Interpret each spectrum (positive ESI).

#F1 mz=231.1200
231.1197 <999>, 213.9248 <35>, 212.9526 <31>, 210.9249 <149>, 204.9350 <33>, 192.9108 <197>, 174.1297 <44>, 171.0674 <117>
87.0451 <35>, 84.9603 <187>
Tentative composition C9H20NaO5+. A better scan would help confirm this. Elutes at 0.3 min.

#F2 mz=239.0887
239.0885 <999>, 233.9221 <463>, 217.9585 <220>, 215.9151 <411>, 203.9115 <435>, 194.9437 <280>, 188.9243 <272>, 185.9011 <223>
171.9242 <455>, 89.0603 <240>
Tentative composition C10H16NaO5+. Another ion of the same compound would help confirm this. Much of the strong signal is not assigned to this ion. Elutes at 0.3 min.

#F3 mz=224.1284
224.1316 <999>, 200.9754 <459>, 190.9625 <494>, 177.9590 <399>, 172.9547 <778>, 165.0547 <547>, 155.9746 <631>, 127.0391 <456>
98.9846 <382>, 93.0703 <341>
Precursor loses C3H9N to 165.0547. Fragments with one fitting formula: 93.0703 C7H9+. Elutes at 0.3 min.

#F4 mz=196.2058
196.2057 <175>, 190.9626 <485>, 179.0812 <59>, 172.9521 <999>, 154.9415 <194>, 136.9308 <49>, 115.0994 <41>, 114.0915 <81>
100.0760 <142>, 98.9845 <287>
Tentative composition C13H26N+. Much of the strong signal is not assigned to this ion. Elutes at 0.3 min.

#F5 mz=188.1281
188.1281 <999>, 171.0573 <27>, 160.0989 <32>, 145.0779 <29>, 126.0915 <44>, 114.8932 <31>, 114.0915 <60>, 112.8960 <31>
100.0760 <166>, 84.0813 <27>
Tentative composition C9H18NO3+. Elutes at 0.3 min.
Assigned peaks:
- 188.1281 C9H18NO3+ precursor
- 126.0915 C7H12NO+ (loss of C2H6O2)
- 114.0915 C6H12NO+ (loss of C3H6O2)
- 100.0760 C5H10NO+ (loss of C4H8O2)
- 84.0813 C5H10N+

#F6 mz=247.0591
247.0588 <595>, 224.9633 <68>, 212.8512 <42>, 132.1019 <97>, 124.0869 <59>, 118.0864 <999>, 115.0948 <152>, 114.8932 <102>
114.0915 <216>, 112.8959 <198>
Fragments with one fitting formula: 124.0869 C6H10N3+, 118.0864 C5H12NO2+. Elutes at 0.3 min.

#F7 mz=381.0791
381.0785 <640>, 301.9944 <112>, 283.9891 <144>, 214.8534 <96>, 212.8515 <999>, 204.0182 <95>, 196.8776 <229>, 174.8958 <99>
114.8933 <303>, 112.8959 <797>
Reads as inorganic or metal-containing ion. Elutes at 0.3 min.

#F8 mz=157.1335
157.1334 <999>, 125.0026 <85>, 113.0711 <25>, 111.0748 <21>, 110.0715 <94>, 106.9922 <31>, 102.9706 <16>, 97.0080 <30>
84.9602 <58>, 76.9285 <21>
Likely formula C8H16N2O ([M+H]+, ion C8H17N2O+). Elutes at 0.3 min.

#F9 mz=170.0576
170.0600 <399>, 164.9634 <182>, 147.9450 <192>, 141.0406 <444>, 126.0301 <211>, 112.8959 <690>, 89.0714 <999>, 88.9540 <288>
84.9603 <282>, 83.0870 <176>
Tentative composition C9H9NNaO+. Another ion of the same compound would help confirm this. Elutes at 0.3 min.

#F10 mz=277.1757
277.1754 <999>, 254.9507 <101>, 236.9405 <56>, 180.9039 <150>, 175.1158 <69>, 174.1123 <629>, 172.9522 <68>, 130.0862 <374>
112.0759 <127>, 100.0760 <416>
Likely formula C12H24N2O5 ([M+H]+, ion C12H25N2O5+). Likely class: Oxazinanes. Elutes at 0.3 min.
Assigned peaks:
- 277.1754 C12H25N2O5+ precursor
- 174.1123 C8H16NO3+
- 130.0862 C6H12NO2+
- 112.0759 C6H10NO+
- 100.0760 C5H10NO+
Ranked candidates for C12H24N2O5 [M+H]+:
- 15% [O-][N+]1(CCOCC[N+]2([O-])CCOCC2)CCOCC1 (in silico)
- 4% 4-[2-(2-morpholin-4-yloxyethoxy)ethoxy]morpholine, C(CON1CCOCC1)OCCON1CCOCC1
- 81% none of these

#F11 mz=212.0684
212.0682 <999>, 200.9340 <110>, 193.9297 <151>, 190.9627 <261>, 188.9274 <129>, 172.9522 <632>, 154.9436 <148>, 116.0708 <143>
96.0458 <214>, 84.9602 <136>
Tentative composition C8H15KNO3+. Another ion of the same compound would help confirm this. Elutes at 0.3 min.

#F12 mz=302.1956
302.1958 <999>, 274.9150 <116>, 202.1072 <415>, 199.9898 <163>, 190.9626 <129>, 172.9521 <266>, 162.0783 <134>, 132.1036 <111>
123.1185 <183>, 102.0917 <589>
Likely formula C15H27NO5 ([M+H]+, ion C15H28NO5+). Elutes at 0.4 min.

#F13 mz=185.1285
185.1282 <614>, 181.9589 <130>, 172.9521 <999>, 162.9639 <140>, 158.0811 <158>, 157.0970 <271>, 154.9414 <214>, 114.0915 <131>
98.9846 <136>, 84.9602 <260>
Tentative composition C9H17N2O2+. Much of the strong signal is not assigned to this ion. Elutes at 0.4 min.

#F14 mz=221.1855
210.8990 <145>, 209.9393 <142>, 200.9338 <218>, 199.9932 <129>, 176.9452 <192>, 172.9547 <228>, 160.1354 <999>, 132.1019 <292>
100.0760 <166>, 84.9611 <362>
Tentative composition C10H25N2O3+. A better scan would help confirm this. Much of the strong signal is not assigned to this ion. Elutes at 0.4 min.

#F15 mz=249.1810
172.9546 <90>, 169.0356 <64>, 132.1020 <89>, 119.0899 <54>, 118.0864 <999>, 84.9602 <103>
Tentative composition C11H25N2O4+. A better scan would help confirm this. Elutes at 0.4 min.
Assigned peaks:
- 132.1020 C6H14NO2+
- 118.0864 C5H12NO2+

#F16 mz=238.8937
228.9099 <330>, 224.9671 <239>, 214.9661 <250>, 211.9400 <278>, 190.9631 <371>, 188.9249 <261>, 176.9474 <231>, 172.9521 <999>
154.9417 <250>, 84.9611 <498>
Reads as inorganic or metal-containing ion. Elutes at 0.4 min.

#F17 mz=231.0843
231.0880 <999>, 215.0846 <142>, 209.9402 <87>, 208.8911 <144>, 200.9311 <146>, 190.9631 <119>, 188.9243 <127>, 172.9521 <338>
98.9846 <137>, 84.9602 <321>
No annotation. Elutes at 0.4 min.

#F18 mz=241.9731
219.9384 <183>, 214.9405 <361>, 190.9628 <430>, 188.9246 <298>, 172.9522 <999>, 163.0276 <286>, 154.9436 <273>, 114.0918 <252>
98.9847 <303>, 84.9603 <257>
Reads as inorganic or metal-containing ion. Elutes at 0.4 min.

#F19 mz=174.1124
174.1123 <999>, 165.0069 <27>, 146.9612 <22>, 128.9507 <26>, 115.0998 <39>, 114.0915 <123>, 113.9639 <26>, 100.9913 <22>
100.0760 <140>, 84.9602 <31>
Likely formula C8H15NO3 ([M+H]+, ion C8H16NO3+). Elutes at 0.4 min.
Assigned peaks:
- 174.1123 C8H16NO3+ precursor
- 114.0915 C6H12NO+ (loss of C2H4O2)
- 100.0760 C5H10NO+ (loss of C3H6O2)

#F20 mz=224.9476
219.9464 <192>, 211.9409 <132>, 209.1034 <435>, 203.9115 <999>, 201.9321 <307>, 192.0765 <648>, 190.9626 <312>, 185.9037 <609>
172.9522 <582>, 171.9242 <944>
Reads as inorganic or metal-containing ion. Elutes at 0.4 min.

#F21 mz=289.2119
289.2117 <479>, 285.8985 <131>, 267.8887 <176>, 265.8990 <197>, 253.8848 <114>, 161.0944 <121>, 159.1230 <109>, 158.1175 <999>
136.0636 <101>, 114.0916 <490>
Likely formula C14H28N2O4 ([M+H]+, ion C14H29N2O4+). Elutes at 0.4 min.
Assigned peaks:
- 289.2117 C14H29N2O4+ precursor
- 158.1175 C8H16NO2+
- 136.0636 C7H8N2O+•
- 114.0916 C6H12NO+

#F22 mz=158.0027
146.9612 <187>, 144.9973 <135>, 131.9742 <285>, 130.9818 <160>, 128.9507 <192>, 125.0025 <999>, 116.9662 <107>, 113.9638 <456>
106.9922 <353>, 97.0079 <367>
Reads as inorganic or metal-containing ion. Elutes at 0.4 min.

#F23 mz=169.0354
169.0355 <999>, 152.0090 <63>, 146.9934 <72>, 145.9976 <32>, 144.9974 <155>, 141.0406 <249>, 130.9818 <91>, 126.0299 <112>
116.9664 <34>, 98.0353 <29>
[M+H]+ of C5H4N4O3; a weak lead is Uric acid, O=c1[nH]c(=O)c2[nH]c(O)nc2[nH]1 or something close to it. Elutes at 0.4 min.
Assigned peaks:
- 169.0355 C5H5N4O3+ precursor
- 141.0406 C4H5N4O2+ (loss of CO)
- 126.0299 C4H4N3O2+ (loss of HNCO)
- 98.0353 C3H4N3O+ (loss of C2HNO2)
Ranked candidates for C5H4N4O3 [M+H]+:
- 48% Uric acid, O=c1[nH]c(=O)c2[nH]c(O)nc2[nH]1
- 3% 2,4-dihydro-1H-pyrazolo[4,3-d]pyrimidine-3,5,7-trione, O=c1[nH]c(=O)c2[nH][nH]c(=O)c2[nH]1
- 49% none of these

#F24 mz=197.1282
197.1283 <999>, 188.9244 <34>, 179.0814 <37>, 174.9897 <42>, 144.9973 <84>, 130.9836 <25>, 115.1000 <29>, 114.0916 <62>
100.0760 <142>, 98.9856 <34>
Tentative composition C10H17N2O2+. Elutes at 0.4 min.

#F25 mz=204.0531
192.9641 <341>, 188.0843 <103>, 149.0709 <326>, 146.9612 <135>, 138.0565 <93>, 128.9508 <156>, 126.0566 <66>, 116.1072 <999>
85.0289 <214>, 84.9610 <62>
Tentative composition C8H11KN3O+. Another ion of the same compound would help confirm this. Much of the strong signal is not assigned to this ion. Elutes at 0.4 min.

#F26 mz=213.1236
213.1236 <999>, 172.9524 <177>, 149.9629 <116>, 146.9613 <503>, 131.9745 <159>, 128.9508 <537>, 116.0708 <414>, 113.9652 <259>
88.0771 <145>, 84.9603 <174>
Composition C10H17N2O3+; not identified further. Much of the strong signal is not assigned to this ion. Elutes at 0.4 min.

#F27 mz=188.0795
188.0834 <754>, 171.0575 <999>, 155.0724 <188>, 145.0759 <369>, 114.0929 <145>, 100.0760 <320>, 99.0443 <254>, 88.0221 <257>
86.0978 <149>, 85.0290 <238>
Fragments with one fitting formula: 114.0929 C6H12NO+. Elutes at 0.5 min.

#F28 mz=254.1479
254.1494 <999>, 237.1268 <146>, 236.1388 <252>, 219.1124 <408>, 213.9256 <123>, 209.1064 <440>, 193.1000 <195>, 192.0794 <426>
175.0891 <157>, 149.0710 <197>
Precursor loses H2O to 236.1388, H2O + NH3 to 219.1124. Elutes at 0.5 min.

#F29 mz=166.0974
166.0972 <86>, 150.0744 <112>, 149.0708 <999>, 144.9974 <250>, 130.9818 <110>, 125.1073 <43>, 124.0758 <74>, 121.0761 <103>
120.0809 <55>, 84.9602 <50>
Likely formula C8H11N3O ([M+H]+, ion C8H12N3O+). Elutes at 0.5 min.
Assigned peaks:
- 166.0972 C8H12N3O+ precursor
- 149.0708 C8H9N2O+ (loss of NH3)
- 124.0758 C7H10NO+ (loss of CH2N2)
- 121.0761 C7H9N2+ (loss of CH3NO)
Ranked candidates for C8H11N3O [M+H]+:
- 25% (3-amino-4-methylphenyl)urea, Cc1ccc(NC(N)=O)cc1N
- 11% (5-amino-2-methylphenyl)urea, Cc1ccc(N)cc1NC(N)=O
- 3% (3-amino-2-methylphenyl)urea, Cc1c(N)cccc1NC(N)=O
- 61% none of these

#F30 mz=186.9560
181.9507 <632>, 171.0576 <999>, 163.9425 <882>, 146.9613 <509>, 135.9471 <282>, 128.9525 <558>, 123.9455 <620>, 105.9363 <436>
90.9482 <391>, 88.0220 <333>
Reads as inorganic or metal-containing ion. Elutes at 0.5 min.

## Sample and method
Sample origin: Homo sapiens
MS platform: Q Exactive
Study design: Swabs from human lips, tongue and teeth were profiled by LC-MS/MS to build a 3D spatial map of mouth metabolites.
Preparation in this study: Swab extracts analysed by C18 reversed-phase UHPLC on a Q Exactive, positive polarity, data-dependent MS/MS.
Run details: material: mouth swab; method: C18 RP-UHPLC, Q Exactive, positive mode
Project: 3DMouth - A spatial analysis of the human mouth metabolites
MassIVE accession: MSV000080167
